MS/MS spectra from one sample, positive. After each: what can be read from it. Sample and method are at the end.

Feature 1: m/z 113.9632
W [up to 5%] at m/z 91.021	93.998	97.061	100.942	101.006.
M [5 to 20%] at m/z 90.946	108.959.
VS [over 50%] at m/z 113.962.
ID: Likely inorganic or metal-containing ion. Retention 75 s.

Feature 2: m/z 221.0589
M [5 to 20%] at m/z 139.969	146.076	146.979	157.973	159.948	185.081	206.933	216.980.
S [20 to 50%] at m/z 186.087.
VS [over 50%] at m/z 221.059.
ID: Ion formula C10H10ClN4+; adduct and structure open. This scan alone may not settle the call. Retention 75 s.

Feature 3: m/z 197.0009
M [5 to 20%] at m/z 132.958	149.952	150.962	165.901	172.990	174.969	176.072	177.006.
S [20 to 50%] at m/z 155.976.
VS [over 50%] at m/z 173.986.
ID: Likely inorganic or metal-containing ion. This scan alone may not settle the call. Retention 76 s.

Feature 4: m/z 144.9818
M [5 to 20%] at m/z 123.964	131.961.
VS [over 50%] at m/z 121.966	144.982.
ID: Likely inorganic or metal-containing ion. Retention 76 s.

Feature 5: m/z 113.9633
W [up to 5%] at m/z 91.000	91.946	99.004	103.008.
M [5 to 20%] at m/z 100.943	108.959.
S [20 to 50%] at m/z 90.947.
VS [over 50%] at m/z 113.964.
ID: Likely inorganic or metal-containing ion. Retention 76 s.

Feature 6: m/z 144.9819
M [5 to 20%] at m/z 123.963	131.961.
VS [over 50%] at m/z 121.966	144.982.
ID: Likely inorganic or metal-containing ion. Retention 77 s.

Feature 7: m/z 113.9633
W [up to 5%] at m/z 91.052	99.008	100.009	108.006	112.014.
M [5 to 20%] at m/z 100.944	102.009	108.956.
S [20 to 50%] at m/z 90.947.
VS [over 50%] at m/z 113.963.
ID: Likely inorganic or metal-containing ion. Retention 77 s.

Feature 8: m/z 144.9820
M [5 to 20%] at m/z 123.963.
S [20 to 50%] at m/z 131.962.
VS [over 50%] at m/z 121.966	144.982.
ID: Likely inorganic or metal-containing ion. Retention 77 s.

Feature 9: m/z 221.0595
W [up to 5%] at m/z 116.913	174.995	180.842.
M [5 to 20%] at m/z 97.954	157.974	158.071 [C9H8N3+ loss of CH2ClN]	185.083 [C10H9N4+ loss of HCl]	187.094.
S [20 to 50%] at m/z 186.089.
VS [over 50%] at m/z 221.059 [C10H10ClN4+ precursor].
ID: Likely formula C10H9ClN4 ([M+H]+, ion C10H10ClN4+). This scan alone may not settle the call. Retention 78 s.

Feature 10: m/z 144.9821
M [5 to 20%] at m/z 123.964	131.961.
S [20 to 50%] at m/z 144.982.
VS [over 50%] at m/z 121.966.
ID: Likely inorganic or metal-containing ion. Retention 79 s.

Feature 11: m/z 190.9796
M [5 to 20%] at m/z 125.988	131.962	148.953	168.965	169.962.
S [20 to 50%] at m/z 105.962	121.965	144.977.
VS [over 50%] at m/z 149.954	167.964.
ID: Likely inorganic or metal-containing ion. Retention 79 s.

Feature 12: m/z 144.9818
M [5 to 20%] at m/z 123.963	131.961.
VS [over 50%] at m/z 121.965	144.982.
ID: Likely inorganic or metal-containing ion. Retention 80 s.

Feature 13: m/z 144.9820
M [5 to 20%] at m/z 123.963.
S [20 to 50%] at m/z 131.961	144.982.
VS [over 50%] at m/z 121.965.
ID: Likely inorganic or metal-containing ion. Retention 81 s.

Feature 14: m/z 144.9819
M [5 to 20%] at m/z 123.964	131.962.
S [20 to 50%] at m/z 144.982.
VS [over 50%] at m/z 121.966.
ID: Likely inorganic or metal-containing ion. Retention 82 s.

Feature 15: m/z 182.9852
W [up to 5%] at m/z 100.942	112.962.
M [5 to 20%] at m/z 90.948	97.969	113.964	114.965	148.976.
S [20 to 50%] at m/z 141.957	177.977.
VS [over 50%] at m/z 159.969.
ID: Likely inorganic or metal-containing ion. Retention 83 s.

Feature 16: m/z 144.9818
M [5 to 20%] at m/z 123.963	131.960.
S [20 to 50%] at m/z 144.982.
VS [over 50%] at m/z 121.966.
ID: Likely inorganic or metal-containing ion. Retention 83 s.

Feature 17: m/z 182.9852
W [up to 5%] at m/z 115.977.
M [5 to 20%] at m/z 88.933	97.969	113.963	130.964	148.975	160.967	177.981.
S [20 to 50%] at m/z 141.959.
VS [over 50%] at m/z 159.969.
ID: Likely inorganic or metal-containing ion. Retention 84 s.

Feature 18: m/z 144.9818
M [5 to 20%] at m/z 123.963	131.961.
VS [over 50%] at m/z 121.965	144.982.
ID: Likely inorganic or metal-containing ion. Retention 84 s.

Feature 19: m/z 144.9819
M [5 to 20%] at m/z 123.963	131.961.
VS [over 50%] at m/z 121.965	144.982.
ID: Likely inorganic or metal-containing ion. Retention 86 s.

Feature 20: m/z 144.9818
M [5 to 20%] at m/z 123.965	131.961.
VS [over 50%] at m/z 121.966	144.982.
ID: Likely inorganic or metal-containing ion. Retention 87 s.

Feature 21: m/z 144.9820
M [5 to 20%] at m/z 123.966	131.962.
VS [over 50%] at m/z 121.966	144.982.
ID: Likely inorganic or metal-containing ion. Retention 88 s.

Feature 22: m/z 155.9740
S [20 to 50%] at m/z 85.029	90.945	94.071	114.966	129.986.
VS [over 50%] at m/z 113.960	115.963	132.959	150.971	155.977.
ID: Likely inorganic or metal-containing ion. This scan alone may not settle the call. Retention 88 s.

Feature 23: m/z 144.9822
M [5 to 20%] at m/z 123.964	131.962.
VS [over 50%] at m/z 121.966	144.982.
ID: Likely inorganic or metal-containing ion. Retention 88 s.

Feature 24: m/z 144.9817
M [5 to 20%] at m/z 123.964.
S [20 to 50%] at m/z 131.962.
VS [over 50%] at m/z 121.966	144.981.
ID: Likely inorganic or metal-containing ion. Retention 89 s.

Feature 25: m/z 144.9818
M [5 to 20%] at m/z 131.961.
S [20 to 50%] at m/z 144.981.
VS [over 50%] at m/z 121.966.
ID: Likely inorganic or metal-containing ion. Retention 90 s.

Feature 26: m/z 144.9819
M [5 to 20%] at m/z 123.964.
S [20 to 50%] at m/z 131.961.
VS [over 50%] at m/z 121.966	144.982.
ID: Likely inorganic or metal-containing ion. Retention 91 s.

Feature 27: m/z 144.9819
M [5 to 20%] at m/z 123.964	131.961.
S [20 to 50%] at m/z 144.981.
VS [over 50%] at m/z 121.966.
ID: Likely inorganic or metal-containing ion. Retention 92 s.

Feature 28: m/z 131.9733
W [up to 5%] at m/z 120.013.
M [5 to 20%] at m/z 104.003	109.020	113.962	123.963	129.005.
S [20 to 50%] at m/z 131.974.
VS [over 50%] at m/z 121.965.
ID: Likely inorganic or metal-containing ion. Retention 92 s.

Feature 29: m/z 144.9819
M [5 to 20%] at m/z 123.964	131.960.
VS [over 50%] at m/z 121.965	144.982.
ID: Likely inorganic or metal-containing ion. Retention 92 s.

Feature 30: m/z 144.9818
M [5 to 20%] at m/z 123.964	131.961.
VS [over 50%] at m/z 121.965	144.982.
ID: Likely inorganic or metal-containing ion. Retention 93 s.

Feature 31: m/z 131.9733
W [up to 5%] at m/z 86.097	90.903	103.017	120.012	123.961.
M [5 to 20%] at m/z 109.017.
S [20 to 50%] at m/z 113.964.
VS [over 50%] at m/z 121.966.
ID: Likely inorganic or metal-containing ion. Retention 94 s.

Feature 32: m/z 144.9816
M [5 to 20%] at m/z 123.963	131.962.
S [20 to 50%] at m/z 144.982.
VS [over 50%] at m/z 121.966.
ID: Likely inorganic or metal-containing ion. Retention 94 s.

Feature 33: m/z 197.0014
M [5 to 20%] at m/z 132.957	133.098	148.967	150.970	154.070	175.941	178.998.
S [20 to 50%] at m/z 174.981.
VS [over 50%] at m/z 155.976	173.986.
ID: Likely inorganic or metal-containing ion. This scan alone may not settle the call. Retention 95 s.

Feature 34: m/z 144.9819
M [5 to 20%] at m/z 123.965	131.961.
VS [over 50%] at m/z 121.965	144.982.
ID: Likely inorganic or metal-containing ion. Retention 96 s.

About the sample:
Instrument: maXis 4G
Sample metadata: run type: blank
Data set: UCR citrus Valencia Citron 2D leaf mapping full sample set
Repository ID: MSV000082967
